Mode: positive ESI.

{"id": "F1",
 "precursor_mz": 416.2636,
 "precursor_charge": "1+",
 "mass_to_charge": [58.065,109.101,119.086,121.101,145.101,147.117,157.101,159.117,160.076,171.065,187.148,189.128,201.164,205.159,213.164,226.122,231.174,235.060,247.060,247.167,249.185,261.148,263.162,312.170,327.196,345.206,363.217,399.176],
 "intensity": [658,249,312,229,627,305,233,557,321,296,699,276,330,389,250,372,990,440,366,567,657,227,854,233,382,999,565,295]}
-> Tentative composition C21H38NO7+. (p = 0.81). Retention time: 4.1 min.
Annotated peaks: 109.101: C8H13+; 119.086: C9H11+; 121.101: C9H13+; 145.101: C11H13+; 147.117: C11H15+; 157.101: C12H13+; 159.117: C12H15+; 160.076: C10H10NO+; 171.065: C8H11O4+; 187.148: C14H19+; 189.128: C13H17O+; 201.164: C15H21+; 205.159: C14H21O+; 213.164: C16H21+; 226.122: C15H16NO+; 249.185: C16H25O2+; 327.196: C21H27O3+ (H11NO4 lost); 345.206: C21H29O4+ (H9NO3 lost); 363.217: C21H31O5+ (2 H2O + NH3 lost)

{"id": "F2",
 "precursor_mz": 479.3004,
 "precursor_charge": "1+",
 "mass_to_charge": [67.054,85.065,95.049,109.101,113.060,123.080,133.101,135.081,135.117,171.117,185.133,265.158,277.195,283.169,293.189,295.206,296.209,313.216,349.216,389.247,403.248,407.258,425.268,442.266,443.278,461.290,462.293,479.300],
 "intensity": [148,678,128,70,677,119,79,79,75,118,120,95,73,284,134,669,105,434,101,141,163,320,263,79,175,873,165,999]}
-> Likely formula C27H42O7 ([M+H]+, ion C27H43O7+). (p = 0.86). Retention time: 4.2 min.
Annotated peaks: 67.054: C5H7+; 85.065: C5H9O+; 95.049: C6H7O+; 109.101: C8H13+; 113.060: C6H9O2+; 123.080: C8H11O+; 133.101: C10H13+; 135.081: C9H11O+; 135.117: C10H15+; 171.117: C13H15+; 185.133: C14H17+; 313.216: C21H29O2+; 349.216: C24H29O2+; 389.247: C27H33O2+ (H10O5 lost); 403.248: C24H35O5+ (C3H8O2 lost); 407.258: C27H35O3+ (H8O4 lost); 425.268: C27H37O4+ (3 H2O lost); 443.278: C27H39O5+ (2 H2O lost); 461.290: C27H41O6+ (H2O lost); 479.300: C27H43O7+ precursor

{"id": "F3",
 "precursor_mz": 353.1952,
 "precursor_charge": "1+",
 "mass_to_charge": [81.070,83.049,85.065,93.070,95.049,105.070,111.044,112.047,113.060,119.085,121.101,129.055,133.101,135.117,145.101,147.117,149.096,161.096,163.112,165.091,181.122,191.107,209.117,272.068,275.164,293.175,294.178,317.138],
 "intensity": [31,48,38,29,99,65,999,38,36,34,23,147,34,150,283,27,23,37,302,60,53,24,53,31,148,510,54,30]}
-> Tentative composition C19H29O6+. This scan alone may not settle the call. (p = 0.73). Retention time: 4.1 min.
Annotated peaks: 83.049: C5H7O+; 95.049: C6H7O+; 105.070: C8H9+; 111.044: C6H7O2+; 129.055: C6H9O3+; 135.117: C10H15+; 145.101: C11H13+; 163.112: C11H15O+; 165.091: C10H13O2+; 181.122: C11H17O2+; 209.117: C12H17O3+; 275.164: C17H23O3+ (C2H6O3 lost); 293.175: C17H25O4+ (C2H4O2 lost)

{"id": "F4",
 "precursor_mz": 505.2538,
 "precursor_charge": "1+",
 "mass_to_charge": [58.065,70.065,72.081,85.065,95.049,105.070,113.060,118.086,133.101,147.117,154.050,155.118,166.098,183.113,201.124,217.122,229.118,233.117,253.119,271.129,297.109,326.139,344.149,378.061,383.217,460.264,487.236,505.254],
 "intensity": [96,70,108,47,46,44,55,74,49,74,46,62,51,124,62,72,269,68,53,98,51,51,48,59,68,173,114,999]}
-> Tentative composition C26H37N2O8+. This scan alone may not settle the call. (p = 0.88). Retention time: 4.2 min.
Annotated peaks: 58.065: C3H8N+; 70.065: C4H8N+; 72.081: C4H10N+; 85.065: C5H9O+; 95.049: C6H7O+; 105.070: C8H9+; 113.060: C6H9O2+; 118.086: C5H12NO2+; 133.101: C10H13+; 147.117: C11H15+; 154.050: C7H8NO3+; 155.118: C8H15N2O+; 183.113: C9H15N2O2+; 201.124: C9H17N2O3+; 217.122: C14H17O2+; 229.118: C10H17N2O4+; 233.117: C14H17O3+; 253.119: C12H17N2O4+; 271.129: C12H19N2O5+; 297.109: C13H17N2O6+; 326.139: C19H20NO4+; 344.149: C19H22NO5+; 383.217: C19H31N2O6+; 505.254: C26H37N2O8+ precursor

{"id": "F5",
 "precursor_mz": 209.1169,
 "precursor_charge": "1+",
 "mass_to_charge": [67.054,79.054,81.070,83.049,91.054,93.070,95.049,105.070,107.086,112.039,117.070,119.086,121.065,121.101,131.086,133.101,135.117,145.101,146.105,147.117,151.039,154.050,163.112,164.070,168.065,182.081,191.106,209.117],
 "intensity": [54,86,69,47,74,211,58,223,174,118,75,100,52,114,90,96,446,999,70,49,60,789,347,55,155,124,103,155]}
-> Likely formula C12H16O3 ([M+H]+, ion C12H17O3+). (p = 0.72). Retention time: 4.2 min.
Candidates for C12H16O3 [M+H]+, with the chance of each: Coronafacic acid, CCC1C=C(C(=O)O)C2CCC(=O)C2C1: 0.07; O=C1OCC2C(=O)C3CCCCC3CC12: 0.06; CC12CCC=C3C(O)CCC(OC1=O)C32: 0.04; none of these: 0.83
Annotated peaks: 67.054: C5H7+; 79.054: C6H7+; 81.070: C6H9+; 83.049: C5H7O+; 91.054: C7H7+; 93.070: C7H9+; 95.049: C6H7O+; 105.070: C8H9+; 107.086: C8H11+; 117.070: C9H9+ (C3H8O3 lost); 119.086: C9H11+ (C3H6O3 lost); 121.065: C8H9O+ (C4H8O2 lost); 121.101: C9H13+ (C3H4O3 lost); 131.086: C10H11+ (C2H6O3 lost); 133.101: C10H13+ (C2H4O3 lost); 135.117: C10H15+ (C2H2O3 lost); 145.101: C11H13+ (CH2O2 + H2O lost); 147.117: C11H15+ (CH2O3 lost); 151.039: C8H7O3+ (C4H10 lost); 163.112: C11H15O+ (CH2O2 lost); 191.106: C12H15O2+ (H2O lost); 209.117: C12H17O3+ precursor

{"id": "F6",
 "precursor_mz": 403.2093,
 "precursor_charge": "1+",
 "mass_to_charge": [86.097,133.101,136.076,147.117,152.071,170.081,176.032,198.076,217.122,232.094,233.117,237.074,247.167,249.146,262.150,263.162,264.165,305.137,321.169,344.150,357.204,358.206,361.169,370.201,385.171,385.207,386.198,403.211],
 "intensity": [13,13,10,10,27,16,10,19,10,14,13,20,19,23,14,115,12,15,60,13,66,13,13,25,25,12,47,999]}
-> Neutral losses: CH2O2 to 357.204. Low-mass fragments fit 170.081 C8H12NO3+, 152.071 C8H10NO2+, 147.117 C11H15+, 136.076 C8H10NO+, 133.101 C10H13+, 86.097 C5H12N+. Retention time: 4.1 min.

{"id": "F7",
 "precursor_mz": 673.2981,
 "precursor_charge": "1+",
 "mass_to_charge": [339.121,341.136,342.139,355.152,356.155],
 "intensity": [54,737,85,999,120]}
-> Candidate ion formulas, none certain: C37H46NaO10+ (100% of fragment height). Top candidate: [M+Na]+ of C37H46O10. If C37H46NaO10+: main product ions: 355.152 C19H24NaO5+, 341.136 C18H22NaO5+, 339.121 C18H20NaO5+. Retention time: 4.1 min.

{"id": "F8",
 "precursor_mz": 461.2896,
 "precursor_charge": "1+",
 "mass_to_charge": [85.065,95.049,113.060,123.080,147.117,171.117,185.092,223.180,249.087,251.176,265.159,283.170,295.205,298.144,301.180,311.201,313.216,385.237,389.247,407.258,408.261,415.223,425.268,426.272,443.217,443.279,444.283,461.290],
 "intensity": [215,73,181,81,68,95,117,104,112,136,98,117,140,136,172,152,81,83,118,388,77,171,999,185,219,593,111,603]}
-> Likely formula C27H40O6 ([M+H]+, ion C27H41O6+). Likely class: Steroids and steroid derivatives. (p = 0.81). Retention time: 4.1 min.
Candidates for C27H40O6 [M+H]+, with the chance of each: Lucidenic acid N, CC(CCC(=O)O)C1CC(=O)C2(C)C3=C(C(=O)CC12C)C1(C)CCC(O)C(C)(C)C1CC3O: 0.32; none of these: 0.68
Annotated peaks: 85.065: C5H9O+; 95.049: C6H7O+; 113.060: C6H9O2+; 123.080: C8H11O+; 147.117: C11H15+; 171.117: C13H15+; 283.170: C19H23O2+; 295.205: C21H27O+; 301.180: C19H25O3+; 311.201: C21H27O2+; 313.216: C21H29O2+; 385.237: C24H33O4+ (C3H8O2 lost); 389.247: C27H33O2+ (H8O4 lost); 407.258: C27H35O3+ (3 H2O lost); 425.268: C27H37O4+ (2 H2O lost); 443.279: C27H39O5+ (H2O lost); 461.290: C27H41O6+ precursor

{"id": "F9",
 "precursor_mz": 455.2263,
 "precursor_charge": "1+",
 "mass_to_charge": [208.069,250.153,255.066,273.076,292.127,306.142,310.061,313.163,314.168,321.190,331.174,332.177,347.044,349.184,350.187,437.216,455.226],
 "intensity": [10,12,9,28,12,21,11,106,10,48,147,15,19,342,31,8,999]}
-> [M+Na]+ of C22H32N4O5; a weak lead is CC(C)CC1NC(=O)C(C)N(C)C(=O)CNC(=O)C(C(O)c2ccccc2)N(C)C1=O or something close to it. (p = 0.52). Retention time: 4.2 min.
Candidates for C22H32N4O5 [M+Na]+, with the chance of each: CC(C)CC1NC(=O)C(C)N(C)C(=O)CNC(=O)C(C(O)c2ccccc2)N(C)C1=O: 0.52; none of these: 0.48
Annotated peaks: 273.076: C15H13O5+; 306.142: C13H21N3NaO4+; 313.163: C15H22N4NaO2+; 321.190: C14H26N4NaO3+; 331.174: C15H24N4NaO3+; 349.184: C15H26N4NaO4+; 455.226: C22H32N4NaO5+ precursor

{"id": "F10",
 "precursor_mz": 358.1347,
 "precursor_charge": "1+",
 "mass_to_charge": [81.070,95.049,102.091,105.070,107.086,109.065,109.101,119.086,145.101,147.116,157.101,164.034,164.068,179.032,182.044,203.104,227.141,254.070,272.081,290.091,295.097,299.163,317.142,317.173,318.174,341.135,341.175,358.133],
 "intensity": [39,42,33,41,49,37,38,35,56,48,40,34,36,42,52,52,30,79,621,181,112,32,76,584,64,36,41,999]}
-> Low-mass fragments fit 147.116 C11H15+, 145.101 C11H13+, 119.086 C9H11+, 109.101 C8H13+, 109.065 C7H9O+, 107.086 C8H11+, 105.070 C8H9+, 102.091 C5H12NO+, 95.049 C6H7O+, 81.070 C6H9+. Retention time: 4.1 min.

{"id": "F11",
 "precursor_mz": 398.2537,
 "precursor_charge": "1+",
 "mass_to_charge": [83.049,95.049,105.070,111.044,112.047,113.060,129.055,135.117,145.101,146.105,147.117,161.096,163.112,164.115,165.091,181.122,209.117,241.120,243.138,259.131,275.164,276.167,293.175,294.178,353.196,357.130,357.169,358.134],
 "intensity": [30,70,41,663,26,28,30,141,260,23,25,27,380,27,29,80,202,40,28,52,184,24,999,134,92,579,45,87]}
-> Tentative composition C21H36NO6+. This scan alone may not settle the call. (p = 0.79). Retention time: 4.2 min.
Annotated peaks: 95.049: C6H7O+; 105.070: C8H9+; 111.044: C6H7O2+; 135.117: C10H15+; 145.101: C11H13+; 163.112: C11H15O+; 181.122: C11H17O2+; 209.117: C12H17O3+; 293.175: C17H25O4+; 353.196: C19H29O6+ (C2H7N lost)

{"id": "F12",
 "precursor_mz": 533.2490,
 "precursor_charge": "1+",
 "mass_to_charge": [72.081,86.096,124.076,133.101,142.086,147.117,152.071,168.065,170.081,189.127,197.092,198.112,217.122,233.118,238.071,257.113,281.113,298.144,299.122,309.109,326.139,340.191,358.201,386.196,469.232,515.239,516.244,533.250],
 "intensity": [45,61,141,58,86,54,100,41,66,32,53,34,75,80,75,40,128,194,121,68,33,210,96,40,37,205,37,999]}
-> Likely formula C27H36N2O9 ([M+H]+, ion C27H37N2O9+). This scan alone may not settle the call. (p = 0.70). Retention time: 4.1 min.
Annotated peaks: 72.081: C4H10N+; 86.096: C5H12N+; 124.076: C7H10NO+; 133.101: C10H13+; 142.086: C7H12NO2+; 147.117: C11H15+; 152.071: C8H10NO2+; 168.065: C8H10NO3+; 170.081: C8H12NO3+; 189.127: C13H17O+; 197.092: C9H13N2O3+; 198.112: C10H16NO3+; 217.122: C14H17O2+; 233.118: C14H17O3+; 238.071: C11H12NO5+; 257.113: C11H17N2O5+; 281.113: C13H17N2O5+; 298.144: C18H20NO3+; 309.109: C14H17N2O6+; 326.139: C19H20NO4+; 340.191: C21H26NO3+; 358.201: C21H28NO4+; 386.196: C22H28NO5+; 469.232: C26H33N2O6+ (CH2O2 + H2O lost); 515.239: C27H35N2O8+ (H2O lost); 533.250: C27H37N2O9+ precursor

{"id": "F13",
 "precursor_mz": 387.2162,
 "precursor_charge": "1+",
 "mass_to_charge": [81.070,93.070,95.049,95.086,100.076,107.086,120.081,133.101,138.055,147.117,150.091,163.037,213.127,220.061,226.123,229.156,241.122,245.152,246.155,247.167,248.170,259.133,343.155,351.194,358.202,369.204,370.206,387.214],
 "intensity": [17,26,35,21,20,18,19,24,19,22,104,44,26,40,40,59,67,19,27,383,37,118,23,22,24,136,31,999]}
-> Likely formula C21H32O5 ([M+Na]+, ion C21H32NaO5+). Likely class: Prenol lipids. (p = 0.90). Retention time: 4.2 min.
Annotated peaks: 81.070: C6H9+; 93.070: C7H9+; 95.049: C6H7O+; 95.086: C7H11+; 107.086: C8H11+; 133.101: C10H13+; 147.117: C11H15+; 163.037: C7H8NaO3+; 213.127: C15H17O+; 229.156: C14H22NaO+; 245.152: C14H22NaO2+; 247.167: C14H24NaO2+; 259.133: C16H19O3+; 369.204: C21H30NaO4+ (H2O lost); 387.214: C21H32NaO5+ precursor

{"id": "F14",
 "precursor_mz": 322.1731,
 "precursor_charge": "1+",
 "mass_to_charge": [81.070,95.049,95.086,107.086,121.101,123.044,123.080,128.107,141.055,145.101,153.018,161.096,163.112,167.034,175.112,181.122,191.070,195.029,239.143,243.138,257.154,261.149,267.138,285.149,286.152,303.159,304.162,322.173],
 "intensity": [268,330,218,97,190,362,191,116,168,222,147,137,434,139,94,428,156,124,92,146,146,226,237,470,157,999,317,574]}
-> Likely formula C18H24O5 ([M+H]+, ion C18H25O5+). The selected precursor is its M+1 isotope peak. (p = 0.79). Retention time: 4.1 min.

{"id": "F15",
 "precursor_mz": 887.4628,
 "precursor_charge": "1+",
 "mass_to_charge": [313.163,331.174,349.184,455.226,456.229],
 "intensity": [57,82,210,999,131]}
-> Likely formula C22H32N4O5 ([2M+Na]+, ion C44H64N8NaO10+). This ion alone may not settle the call. (p = 0.78). Retention time: 4.1 min.

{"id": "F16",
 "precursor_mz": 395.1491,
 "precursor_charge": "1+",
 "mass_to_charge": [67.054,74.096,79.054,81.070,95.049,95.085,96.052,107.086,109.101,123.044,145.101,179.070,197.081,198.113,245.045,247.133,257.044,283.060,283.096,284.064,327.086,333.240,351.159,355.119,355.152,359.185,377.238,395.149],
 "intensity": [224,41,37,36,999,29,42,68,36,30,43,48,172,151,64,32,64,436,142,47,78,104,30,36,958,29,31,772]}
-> Low-mass fragments fit 107.086 C8H11+, 95.049 C6H7O+, 67.054 C5H7+. Retention time: 4.1 min.

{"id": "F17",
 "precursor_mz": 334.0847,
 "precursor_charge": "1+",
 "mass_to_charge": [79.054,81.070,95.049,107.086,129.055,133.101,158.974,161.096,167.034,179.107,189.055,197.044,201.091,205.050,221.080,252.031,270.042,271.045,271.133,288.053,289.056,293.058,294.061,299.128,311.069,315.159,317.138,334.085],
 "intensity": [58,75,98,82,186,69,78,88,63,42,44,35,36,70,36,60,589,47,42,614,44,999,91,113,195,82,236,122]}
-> Reads as metal adduct ion. (p = 0.63). Retention time: 4.1 min.

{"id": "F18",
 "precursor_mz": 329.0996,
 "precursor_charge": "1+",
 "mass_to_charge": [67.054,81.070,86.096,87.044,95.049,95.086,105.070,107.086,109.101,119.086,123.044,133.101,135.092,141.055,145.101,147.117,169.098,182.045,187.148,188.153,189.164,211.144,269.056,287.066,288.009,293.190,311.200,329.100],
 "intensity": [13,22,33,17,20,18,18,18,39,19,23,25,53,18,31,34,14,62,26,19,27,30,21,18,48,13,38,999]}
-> Low-mass fragments fit 169.098 C8H13N2O2+, 147.117 C11H15+, 145.101 C11H13+, 141.055 C7H9O3+, 135.092 C8H11N2+, 133.101 C10H13+, 123.044 C7H7O2+, 119.086 C9H11+, 109.101 C8H13+, 107.086 C8H11+, 105.070 C8H9+, 95.086 C7H11+, 95.049 C6H7O+, 87.044 C4H7O2+, 86.096 C5H12N+, 81.070 C6H9+, 67.054 C5H7+. Often a marker: 86.096 (leucine or isoleucine immonium); isomers are possible. Retention time: 4.1 min.

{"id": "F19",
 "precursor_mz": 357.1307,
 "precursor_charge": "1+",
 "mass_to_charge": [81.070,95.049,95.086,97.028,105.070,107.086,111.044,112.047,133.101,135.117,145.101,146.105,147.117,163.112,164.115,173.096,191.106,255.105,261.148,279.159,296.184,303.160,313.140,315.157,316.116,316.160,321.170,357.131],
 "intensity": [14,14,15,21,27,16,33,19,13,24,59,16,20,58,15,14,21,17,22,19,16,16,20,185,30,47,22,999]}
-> Tentative composition C18H22NaO6+. Retention time: 4.2 min.

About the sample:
Organism: Alternaria
Acquired on: Q Exactive
Method: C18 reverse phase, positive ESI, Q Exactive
Extract: ethyl acetate
Time: 3 weeks
Material: fungal culture extract
Study: Chemical and Genetic Fungal Diversity
